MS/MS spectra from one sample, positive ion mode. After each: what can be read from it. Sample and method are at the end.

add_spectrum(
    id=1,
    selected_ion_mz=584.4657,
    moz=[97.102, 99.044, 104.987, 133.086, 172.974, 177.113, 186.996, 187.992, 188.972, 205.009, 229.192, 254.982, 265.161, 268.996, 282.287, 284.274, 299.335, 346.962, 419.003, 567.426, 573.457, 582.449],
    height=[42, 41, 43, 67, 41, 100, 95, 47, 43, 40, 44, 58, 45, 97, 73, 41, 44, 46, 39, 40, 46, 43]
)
Best ion formula, uncertain: C30H66NO9+. A better scan would help confirm this. Some main peaks are unassigned, so the spectrum may be mixed. Retention time: 531 s.

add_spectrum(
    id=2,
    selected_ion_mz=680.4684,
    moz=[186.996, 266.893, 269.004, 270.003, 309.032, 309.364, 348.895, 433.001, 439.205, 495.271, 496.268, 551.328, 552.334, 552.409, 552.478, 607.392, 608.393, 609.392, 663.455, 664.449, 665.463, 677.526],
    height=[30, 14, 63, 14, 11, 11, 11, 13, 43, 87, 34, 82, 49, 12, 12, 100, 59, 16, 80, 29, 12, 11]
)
Best ion formula, uncertain: C42H67NO4P+. (p = 0.63). Retention time: 555 s.
Peaks:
439.205 C26H32O4P+
495.271 C30H40O4P+ (C12H27N lost)
551.328 C34H48O4P+ (C8H19N lost)
607.392 C38H56O4P+ (C4H11N lost)
608.393 C37H55NO4P+ (C5H12 lost)
663.455 C42H64O4P+ (NH3 lost)
664.449 C41H63NO4P+ (CH4 lost)

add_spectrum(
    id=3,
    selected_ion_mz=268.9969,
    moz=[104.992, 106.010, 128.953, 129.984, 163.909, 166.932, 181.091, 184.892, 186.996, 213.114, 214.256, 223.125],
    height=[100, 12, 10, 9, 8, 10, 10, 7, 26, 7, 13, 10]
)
Likely salt cluster ion: C6H9O6Na4+. (p = 0.97). Retention time: 558 s.

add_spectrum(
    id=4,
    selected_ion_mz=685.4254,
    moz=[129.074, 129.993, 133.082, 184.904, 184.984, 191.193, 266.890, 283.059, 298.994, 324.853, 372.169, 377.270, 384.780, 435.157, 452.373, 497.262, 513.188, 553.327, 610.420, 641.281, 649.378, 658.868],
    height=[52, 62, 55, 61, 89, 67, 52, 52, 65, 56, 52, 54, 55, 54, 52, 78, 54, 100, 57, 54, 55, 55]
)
Best ion formula, uncertain: C42H63NaO4P+. Another ion of the same compound would help confirm this. Retention time: 572 s.

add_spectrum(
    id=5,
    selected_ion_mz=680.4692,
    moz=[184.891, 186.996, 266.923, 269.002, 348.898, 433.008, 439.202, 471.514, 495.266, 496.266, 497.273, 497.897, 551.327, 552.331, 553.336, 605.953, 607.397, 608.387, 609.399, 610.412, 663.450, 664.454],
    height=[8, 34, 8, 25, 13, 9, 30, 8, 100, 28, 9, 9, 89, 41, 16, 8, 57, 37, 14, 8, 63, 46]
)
Best ion formula, uncertain: C42H67NO4P+. (p = 0.63). Retention time: 579 s.
Peaks:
439.202 C26H32O4P+
495.266 C30H40O4P+ (C12H27N lost)
551.327 C34H48O4P+ (C8H19N lost)
607.397 C38H56O4P+ (C4H11N lost)
608.387 C37H55NO4P+ (C5H12 lost)
663.450 C42H64O4P+ (NH3 lost)
664.454 C41H63NO4P+ (CH4 lost)

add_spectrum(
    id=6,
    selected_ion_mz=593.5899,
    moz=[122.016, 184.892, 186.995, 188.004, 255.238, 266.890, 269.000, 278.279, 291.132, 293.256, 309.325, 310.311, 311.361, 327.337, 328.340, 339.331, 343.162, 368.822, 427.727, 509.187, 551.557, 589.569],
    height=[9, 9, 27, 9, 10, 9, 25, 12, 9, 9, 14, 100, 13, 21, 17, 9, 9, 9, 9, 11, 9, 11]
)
Best ion formula, uncertain: C38H77N2O2+. A better scan would help confirm this. (p = 0.68). Retention time: 581 s.
Structure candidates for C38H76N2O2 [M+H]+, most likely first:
CCCCCCCCCCCCCCCCCC(=O)NCCNC(=O)CCCCCCCCCCCCCCCCC (0.30)
CC(C)CCCCCCCCCCCCCCC(=O)NCCNC(=O)CCCCCCCCCCCCCCC(C)C (0.05)
something else (0.65)
Peaks:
293.256 C18H33N2O+
309.325 C20H41N2+
310.311 C20H40NO+
327.337 C20H43N2O+
551.557 C35H71N2O2+ (C3H6 lost)

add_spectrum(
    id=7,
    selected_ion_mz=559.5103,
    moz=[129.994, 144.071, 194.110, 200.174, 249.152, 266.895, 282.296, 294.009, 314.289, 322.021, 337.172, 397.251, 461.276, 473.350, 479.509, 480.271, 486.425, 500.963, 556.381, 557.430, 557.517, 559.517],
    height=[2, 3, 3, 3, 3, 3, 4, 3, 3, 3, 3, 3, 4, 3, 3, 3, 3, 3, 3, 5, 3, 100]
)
Best ion formula, uncertain: C34H68N2NaO2+. Another ion of the same compound would help confirm this. Retention time: 591 s.

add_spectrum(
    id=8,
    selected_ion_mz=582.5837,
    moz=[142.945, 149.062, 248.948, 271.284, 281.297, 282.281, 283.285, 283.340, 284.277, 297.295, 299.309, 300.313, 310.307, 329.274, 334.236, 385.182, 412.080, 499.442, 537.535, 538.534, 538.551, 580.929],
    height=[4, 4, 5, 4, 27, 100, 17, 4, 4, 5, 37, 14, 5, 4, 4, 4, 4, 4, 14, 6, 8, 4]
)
Tentatively N-[2-(hexadecanoylamino)ethyl]octadecanamide, CCCCCCCCCCCCCCCCCC(=O)NCCNC(=O)CCCCCCCCCCCCCCC or a related isomer (C36H72N2O2, [M+NH4]+). A better scan would help confirm this. (p = 0.69). Retention time: 593 s.
Structure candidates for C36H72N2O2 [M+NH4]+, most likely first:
N-[2-(hexadecanoylamino)ethyl]octadecanamide, CCCCCCCCCCCCCCCCCC(=O)NCCNC(=O)CCCCCCCCCCCCCCC (0.69)
something else (0.31)
Peaks:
281.297 C18H37N2+
282.281 C18H36NO+
299.309 C18H39N2O+
310.307 C20H40NO+
537.535 C34H69N2O2+ (C2H7N lost)
538.534 C33H68N3O2+ (C3H8 lost)
538.551 C35H72NO2+ (CH4N2 lost)

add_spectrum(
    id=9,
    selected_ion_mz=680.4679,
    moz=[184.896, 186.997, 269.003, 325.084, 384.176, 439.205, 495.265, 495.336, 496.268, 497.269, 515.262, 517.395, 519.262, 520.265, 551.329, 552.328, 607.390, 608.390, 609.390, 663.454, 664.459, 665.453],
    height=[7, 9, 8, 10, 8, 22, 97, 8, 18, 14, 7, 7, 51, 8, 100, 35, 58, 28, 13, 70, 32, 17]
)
Best ion formula, uncertain: C42H67NO4P+. (p = 0.63). Retention time: 603 s.
Peaks:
384.176 C22H27NO3P+
439.205 C26H32O4P+
495.265 C30H40O4P+ (C12H27N lost)
551.329 C34H48O4P+ (C8H19N lost)
552.328 C33H47NO4P+ (C9H20 lost)
607.390 C38H56O4P+ (C4H11N lost)
608.390 C37H55NO4P+ (C5H12 lost)
663.454 C42H64O4P+ (NH3 lost)

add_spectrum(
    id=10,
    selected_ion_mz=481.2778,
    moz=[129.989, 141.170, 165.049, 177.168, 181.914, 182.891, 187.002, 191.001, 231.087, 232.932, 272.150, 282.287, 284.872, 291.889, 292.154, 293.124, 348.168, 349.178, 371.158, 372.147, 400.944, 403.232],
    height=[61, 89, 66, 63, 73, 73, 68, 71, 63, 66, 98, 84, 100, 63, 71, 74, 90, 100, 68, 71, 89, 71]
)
Best ion formula, uncertain: C30H38N2NaO2+. Another ion of the same compound would help confirm this. Retention time: 605 s.

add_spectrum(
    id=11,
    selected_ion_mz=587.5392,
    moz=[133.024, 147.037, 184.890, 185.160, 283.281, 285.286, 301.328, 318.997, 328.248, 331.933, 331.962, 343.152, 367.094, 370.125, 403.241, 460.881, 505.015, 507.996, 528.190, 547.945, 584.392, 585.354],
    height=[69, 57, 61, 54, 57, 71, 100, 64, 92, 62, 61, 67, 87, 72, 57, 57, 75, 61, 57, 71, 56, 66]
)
Best ion formula, uncertain: C36H72N2NaO2+. Another ion of the same compound would help confirm this. Retention time: 626 s.

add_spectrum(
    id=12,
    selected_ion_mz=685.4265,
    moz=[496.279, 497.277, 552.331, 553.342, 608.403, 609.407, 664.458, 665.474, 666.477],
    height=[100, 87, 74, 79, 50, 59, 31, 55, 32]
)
Likely Tris(2,4-di-tert-butylphenyl)phosphate, CC(C)(C)c1ccc(OP(=O)(Oc2ccc(C(C)(C)C)cc2C(C)(C)C)Oc2ccc(C(C)(C)C)cc2C(C)(C)C)c(C(C)(C)C)c1 (C42H63O4P, [M+Na]+). Another ion of the same compound would help confirm this. (p = 0.71). Retention time: 627 s.

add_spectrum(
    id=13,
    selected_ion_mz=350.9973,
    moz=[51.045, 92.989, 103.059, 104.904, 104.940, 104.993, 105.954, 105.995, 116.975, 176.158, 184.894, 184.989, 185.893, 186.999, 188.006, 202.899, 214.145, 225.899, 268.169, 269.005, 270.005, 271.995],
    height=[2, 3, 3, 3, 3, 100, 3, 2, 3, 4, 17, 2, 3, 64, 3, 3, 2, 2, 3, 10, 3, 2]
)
Likely salt cluster ion: C8H12O8Na5+. A better scan would help confirm this. (p = 0.95). Retention time: 631 s.

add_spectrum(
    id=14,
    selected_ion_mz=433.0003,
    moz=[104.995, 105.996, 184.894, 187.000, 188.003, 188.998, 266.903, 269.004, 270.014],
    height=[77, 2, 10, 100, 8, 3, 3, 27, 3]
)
Likely salt cluster ion: C10H15O10Na6+. A better scan would help confirm this. (p = 0.82). Retention time: 633 s.

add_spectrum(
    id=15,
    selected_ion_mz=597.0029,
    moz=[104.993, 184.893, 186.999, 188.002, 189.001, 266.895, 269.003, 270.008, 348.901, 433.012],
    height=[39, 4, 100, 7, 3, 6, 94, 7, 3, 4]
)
Likely salt cluster ion: C14H21O14Na8+. A better scan would help confirm this. (p = 0.84). Retention time: 635 s.

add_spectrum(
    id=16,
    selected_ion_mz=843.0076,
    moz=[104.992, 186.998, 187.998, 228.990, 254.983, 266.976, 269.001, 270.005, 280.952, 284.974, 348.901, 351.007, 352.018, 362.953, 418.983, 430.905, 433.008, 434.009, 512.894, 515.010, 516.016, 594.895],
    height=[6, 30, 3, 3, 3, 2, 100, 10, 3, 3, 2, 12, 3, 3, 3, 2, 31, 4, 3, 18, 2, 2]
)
Likely salt cluster ion: C20H30O20Na11+. A better scan would help confirm this. (p = 0.59). Retention time: 641 s.

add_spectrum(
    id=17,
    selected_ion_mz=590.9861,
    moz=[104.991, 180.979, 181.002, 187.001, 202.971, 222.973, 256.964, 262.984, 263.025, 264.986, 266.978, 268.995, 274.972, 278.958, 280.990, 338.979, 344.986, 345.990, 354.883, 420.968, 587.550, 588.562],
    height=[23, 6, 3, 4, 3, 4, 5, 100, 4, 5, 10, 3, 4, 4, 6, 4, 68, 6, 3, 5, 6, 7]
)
Reads as inorganic or metal-containing ion. (p = 0.80). Retention time: 643 s.

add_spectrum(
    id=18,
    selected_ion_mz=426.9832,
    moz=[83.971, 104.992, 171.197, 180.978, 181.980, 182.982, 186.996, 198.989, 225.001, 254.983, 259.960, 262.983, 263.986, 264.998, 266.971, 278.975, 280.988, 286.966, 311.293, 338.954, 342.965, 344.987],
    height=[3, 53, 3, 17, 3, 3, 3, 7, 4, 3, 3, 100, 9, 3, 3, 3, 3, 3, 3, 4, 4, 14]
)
Reads as inorganic or metal-containing ion. (p = 0.80). Retention time: 644 s.

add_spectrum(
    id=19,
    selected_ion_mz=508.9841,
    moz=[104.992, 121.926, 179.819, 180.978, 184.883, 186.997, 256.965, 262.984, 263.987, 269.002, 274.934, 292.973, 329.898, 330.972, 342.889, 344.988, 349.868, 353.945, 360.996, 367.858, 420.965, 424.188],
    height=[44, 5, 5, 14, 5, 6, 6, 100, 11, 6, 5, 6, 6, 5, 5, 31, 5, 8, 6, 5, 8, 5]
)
Reads as inorganic or metal-containing ion. A better scan would help confirm this. (p = 0.78). Retention time: 645 s.

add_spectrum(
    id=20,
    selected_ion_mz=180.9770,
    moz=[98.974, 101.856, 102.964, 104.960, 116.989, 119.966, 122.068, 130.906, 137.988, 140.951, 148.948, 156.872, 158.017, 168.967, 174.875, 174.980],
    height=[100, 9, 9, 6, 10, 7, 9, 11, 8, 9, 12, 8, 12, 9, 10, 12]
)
Reads as inorganic or metal-containing ion. A better scan would help confirm this. (p = 0.76). Retention time: 648 s.

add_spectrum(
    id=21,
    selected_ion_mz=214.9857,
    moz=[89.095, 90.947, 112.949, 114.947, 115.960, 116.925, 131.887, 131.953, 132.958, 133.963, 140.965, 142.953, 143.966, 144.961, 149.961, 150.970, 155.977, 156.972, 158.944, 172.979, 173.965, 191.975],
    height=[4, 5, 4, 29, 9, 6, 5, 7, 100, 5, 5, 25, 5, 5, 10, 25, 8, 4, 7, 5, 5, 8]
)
Reads as inorganic or metal-containing ion. A better scan would help confirm this. (p = 0.78). Retention time: 656 s.

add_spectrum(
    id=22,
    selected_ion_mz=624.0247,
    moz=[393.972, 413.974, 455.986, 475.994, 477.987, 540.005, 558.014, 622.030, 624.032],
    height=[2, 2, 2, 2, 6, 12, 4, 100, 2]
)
Reads as inorganic or metal-containing ion. A better scan would help confirm this. (p = 0.62). Retention time: 659 s.

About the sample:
MS platform: impact
Material: sea surface water
Extract: carbon solid-phase filter
Method: injection 20 uL
Study: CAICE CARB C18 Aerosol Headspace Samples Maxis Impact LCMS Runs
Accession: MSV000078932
